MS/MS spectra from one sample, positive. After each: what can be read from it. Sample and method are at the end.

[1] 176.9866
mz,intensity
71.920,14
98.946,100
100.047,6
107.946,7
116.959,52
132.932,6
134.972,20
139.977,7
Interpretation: Reads as inorganic or metal-containing ion. (p = 0.80). Retention time: 0.1 min.

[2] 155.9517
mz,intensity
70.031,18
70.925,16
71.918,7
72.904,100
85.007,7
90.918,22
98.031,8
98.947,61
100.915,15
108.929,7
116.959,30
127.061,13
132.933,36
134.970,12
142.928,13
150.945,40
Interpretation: Reads as inorganic or metal-containing ion. (p = 0.80). Retention time: 0.1 min.

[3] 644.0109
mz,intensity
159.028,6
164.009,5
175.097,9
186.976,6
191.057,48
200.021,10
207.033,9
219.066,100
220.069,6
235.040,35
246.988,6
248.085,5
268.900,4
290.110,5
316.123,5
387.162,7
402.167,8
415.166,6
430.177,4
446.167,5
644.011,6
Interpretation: Reads as inorganic or metal-containing ion. A better scan would help confirm this. (p = 0.78). Retention time: 0.2 min.

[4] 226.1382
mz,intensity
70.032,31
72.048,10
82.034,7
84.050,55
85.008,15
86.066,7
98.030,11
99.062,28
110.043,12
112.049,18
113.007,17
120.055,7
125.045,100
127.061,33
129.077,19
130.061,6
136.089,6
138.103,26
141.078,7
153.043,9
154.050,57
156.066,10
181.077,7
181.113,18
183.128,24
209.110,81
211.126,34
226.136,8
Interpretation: Neutral losses: NH3 to 209.110. Retention time: 0.3 min.

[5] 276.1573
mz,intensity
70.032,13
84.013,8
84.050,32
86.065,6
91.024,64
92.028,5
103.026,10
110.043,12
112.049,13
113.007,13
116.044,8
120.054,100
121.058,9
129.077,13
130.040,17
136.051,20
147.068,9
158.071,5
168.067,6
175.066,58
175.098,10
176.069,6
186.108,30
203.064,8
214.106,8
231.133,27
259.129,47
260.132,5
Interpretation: Neutral losses: NH3 to 259.129. Retention time: 0.6 min.

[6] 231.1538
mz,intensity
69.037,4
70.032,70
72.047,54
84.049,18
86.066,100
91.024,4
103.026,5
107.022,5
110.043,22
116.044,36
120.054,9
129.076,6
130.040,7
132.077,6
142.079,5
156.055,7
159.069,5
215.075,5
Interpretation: No confident match or formula. Retention time: 0.6 min.

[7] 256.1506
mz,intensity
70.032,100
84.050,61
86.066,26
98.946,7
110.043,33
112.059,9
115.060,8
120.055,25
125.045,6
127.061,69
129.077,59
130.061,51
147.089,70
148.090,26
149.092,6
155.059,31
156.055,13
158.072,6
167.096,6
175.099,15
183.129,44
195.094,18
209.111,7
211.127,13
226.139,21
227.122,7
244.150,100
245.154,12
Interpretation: Neutral losses: CH2O to 226.139. Retention time: 0.6 min.

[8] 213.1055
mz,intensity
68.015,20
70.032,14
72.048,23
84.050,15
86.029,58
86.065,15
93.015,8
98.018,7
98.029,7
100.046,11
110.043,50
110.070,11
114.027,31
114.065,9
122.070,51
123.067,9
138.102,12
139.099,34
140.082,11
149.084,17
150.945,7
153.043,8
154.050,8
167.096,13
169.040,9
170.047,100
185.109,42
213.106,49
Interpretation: Fragments with one fitting formula: 138.102 C7H12N3+. Retention time: 0.7 min.

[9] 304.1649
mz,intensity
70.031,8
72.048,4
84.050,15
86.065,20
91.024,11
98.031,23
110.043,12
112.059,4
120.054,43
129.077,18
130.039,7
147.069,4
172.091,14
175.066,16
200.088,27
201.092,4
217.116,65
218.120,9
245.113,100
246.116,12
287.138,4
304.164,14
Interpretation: Reads as magnesium adduct ion (MgC14H29O3Cl+). (p = 0.91). Retention time: 0.8 min.

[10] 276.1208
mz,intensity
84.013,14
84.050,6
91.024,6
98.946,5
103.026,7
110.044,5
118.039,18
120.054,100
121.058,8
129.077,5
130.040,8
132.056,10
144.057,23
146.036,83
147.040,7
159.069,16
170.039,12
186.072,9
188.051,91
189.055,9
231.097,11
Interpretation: Fragments with one fitting formula: 132.056 C7H6N3+, 130.040 C7H4N3+. Retention time: 1.1 min.

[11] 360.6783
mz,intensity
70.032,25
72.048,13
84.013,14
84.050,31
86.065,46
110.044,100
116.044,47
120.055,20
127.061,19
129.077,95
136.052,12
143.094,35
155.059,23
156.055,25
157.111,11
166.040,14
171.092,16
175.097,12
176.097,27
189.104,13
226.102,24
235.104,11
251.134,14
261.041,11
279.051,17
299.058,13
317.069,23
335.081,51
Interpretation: Fragments with one fitting formula: 156.055 C9H6N3+. Retention time: 1.3 min.

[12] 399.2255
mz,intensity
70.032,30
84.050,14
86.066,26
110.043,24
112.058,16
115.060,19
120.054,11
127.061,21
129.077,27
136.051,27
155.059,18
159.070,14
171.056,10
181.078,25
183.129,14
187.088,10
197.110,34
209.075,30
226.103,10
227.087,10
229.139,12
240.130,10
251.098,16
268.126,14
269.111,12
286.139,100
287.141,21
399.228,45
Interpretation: Unknown. Retention time: 1.4 min.

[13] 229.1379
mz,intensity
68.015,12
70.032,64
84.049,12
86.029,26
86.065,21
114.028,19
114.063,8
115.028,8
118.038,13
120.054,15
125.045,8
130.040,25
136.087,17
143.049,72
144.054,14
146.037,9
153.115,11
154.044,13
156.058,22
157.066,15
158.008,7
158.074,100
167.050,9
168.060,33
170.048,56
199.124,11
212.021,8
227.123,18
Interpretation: No confident match or formula. Retention time: 1.4 min.

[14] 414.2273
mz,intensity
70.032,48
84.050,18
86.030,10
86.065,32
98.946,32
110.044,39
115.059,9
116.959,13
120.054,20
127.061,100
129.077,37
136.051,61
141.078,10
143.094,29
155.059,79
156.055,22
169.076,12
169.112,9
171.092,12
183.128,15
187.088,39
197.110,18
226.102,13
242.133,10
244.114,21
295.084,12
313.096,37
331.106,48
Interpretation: Fragments with one fitting formula: 171.092 C11H11N2+, 156.055 C9H6N3+. Retention time: 1.5 min.

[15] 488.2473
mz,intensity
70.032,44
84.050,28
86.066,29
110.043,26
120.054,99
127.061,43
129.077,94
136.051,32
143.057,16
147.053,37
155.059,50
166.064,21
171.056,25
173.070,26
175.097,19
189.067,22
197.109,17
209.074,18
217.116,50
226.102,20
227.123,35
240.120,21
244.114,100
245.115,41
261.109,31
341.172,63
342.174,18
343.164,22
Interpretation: Unassigned. Retention time: 1.6 min.

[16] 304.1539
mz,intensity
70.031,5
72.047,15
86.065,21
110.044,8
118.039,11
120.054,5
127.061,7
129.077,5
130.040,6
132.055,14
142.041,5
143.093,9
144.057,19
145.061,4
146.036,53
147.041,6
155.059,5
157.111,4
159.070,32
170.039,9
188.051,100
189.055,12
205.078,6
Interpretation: Fragments with one fitting formula: 132.055 C7H6N3+, 130.040 C7H4N3+. Retention time: 2.0 min.

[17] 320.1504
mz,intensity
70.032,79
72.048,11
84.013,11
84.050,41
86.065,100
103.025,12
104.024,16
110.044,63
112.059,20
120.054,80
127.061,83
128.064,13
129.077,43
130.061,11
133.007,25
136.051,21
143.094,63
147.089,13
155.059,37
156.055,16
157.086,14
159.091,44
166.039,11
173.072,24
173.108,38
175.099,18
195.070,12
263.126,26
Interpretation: Fragments with one fitting formula: 157.086 C8H13O3+, 156.055 C9H6N3+. Retention time: 2.0 min.

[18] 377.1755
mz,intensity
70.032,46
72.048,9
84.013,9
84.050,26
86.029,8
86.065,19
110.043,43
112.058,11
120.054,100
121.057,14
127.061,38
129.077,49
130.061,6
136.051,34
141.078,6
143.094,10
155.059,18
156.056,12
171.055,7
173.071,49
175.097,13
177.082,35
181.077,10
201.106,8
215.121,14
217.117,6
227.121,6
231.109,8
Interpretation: Neutral losses: C6H10O5 to 215.121. Retention time: 2.1 min.

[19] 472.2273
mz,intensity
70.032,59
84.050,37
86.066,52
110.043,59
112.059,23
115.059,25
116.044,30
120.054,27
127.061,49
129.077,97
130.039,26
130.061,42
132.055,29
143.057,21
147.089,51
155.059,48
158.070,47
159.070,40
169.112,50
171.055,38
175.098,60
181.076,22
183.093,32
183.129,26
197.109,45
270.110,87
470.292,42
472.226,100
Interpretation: Fragments with one fitting formula: 132.055 C7H6N3+, 130.039 C7H4N3+. Retention time: 2.1 min.

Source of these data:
Sample origin: Paenibacillus
MS platform: impact HD
Preparation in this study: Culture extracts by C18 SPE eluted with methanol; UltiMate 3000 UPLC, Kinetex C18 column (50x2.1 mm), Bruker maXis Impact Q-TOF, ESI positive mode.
Run details: material: bacterial culture extract; time: 48 h; medium: Nutrient Broth; treatment: coffee extract
Data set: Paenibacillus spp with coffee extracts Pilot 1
